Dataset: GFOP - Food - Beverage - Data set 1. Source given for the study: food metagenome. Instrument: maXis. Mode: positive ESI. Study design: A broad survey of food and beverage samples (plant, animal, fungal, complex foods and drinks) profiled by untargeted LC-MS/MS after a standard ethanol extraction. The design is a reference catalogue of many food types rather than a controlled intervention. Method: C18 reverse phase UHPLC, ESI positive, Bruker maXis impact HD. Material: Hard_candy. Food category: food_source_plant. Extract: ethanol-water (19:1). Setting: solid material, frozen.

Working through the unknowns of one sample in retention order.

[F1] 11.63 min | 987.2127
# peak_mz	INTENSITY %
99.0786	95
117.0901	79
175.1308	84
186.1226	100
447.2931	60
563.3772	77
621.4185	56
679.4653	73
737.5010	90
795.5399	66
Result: Small ions: 117.0901 C6H13O2+.

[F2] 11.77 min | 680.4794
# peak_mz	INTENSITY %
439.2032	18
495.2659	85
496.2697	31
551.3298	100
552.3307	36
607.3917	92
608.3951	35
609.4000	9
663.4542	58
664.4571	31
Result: Ion formula probably C42H67NO4P+.

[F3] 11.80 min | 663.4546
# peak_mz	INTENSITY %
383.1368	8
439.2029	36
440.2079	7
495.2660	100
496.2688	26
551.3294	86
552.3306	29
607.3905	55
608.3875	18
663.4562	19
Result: The ion is C42H64O4P+. A better scan would help confirm this.

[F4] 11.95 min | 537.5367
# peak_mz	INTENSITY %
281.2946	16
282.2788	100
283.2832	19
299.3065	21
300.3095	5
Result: Ion formula probably C34H69N2O2+. A better scan would help confirm this.

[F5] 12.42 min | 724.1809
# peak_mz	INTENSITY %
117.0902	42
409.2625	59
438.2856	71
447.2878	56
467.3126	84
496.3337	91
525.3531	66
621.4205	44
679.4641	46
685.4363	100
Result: Small ions: 117.0902 C6H13O2+.

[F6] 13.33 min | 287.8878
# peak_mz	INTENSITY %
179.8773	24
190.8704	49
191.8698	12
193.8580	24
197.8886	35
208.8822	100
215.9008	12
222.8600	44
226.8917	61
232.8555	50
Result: Reads as inorganic or metal-containing ion. Confidence 0.80.
